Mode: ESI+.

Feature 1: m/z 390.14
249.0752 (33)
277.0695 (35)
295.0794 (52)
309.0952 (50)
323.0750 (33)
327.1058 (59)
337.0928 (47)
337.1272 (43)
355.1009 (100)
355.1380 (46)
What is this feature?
Reads as metal adduct ion. (p = 0.62). RT = 207 s

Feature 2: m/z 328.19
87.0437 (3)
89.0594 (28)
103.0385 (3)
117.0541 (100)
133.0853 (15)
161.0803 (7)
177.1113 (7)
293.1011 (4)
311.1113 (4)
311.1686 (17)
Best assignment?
By mass alone: 133.0853 C6H13O3+, 117.0541 C5H9O3+, 89.0594 C4H9O2+. Often a marker: 133.0853 (polyethylene glycol unit), 89.0594 (polyethylene glycol unit); isomers are possible. RT = 208 s

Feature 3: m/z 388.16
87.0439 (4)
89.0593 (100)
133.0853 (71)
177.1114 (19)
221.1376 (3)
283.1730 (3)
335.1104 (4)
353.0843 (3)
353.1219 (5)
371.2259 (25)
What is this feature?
By mass alone: 133.0853 C6H13O3+, 89.0593 C4H9O2+. Often a marker: 133.0853 (polyethylene glycol unit), 89.0593 (polyethylene glycol unit); isomers are possible. RT = 209 s

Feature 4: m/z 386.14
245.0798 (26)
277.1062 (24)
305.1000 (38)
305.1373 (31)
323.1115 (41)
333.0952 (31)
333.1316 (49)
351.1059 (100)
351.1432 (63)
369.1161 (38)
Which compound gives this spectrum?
No annotation. RT = 211 s

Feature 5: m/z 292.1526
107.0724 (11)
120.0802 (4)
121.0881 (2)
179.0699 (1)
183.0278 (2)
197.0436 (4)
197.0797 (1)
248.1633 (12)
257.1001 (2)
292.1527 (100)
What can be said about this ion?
By mass alone: 120.0802 C8H10N+. Often a marker: 120.0802 (phenylalanine immonium); isomers are possible. RT = 213 s

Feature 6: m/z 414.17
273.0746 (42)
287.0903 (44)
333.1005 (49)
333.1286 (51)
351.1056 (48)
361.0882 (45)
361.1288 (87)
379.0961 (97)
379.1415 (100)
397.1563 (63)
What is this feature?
No confident match or formula. RT = 213 s

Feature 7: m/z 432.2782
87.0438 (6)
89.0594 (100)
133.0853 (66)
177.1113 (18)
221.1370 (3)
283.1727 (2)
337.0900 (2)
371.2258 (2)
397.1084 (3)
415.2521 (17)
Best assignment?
By mass alone: 133.0853 C6H13O3+, 89.0594 C4H9O2+, 87.0438 C4H7O2+. Often a marker: 133.0853 (polyethylene glycol unit), 89.0594 (polyethylene glycol unit); isomers are possible. RT = 214 s

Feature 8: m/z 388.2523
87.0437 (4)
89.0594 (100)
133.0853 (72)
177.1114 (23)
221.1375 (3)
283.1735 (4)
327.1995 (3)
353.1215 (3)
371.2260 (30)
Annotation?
By mass alone: 133.0853 C6H13O3+, 89.0594 C4H9O2+. Often a marker: 133.0853 (polyethylene glycol unit), 89.0594 (polyethylene glycol unit); isomers are possible. RT = 215 s

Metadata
Source given for the study: environmental samples
Mass spectrometer: Q Exactive
Preparation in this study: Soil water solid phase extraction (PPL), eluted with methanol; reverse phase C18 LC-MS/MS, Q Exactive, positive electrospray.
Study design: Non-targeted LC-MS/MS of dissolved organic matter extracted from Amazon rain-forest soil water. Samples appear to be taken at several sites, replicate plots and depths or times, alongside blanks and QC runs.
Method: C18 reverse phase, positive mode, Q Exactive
Setting: Amazon rain-forest soil
Material: soil dissolved organic matter
Extract: solid phase extraction (PPL), methanol
Project: Soil DOM
